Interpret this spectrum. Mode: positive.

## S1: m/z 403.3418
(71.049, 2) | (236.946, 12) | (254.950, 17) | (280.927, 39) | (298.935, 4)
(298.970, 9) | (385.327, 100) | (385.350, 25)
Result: Ion formula C23H47O5+; adduct and structure open. This scan alone may not settle the call. It comes off at 209 s.

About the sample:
Organism or sample type: Homo sapiens
Study design: Plasma lipidomics of patients with metabolic syndrome across several clinic visits, compared with control subjects. Pooled plasma, experiment pools and lipid standards serve as quality controls.
Time: visit 1
Clinical group: metabolic syndrome
Material: plasma
Study: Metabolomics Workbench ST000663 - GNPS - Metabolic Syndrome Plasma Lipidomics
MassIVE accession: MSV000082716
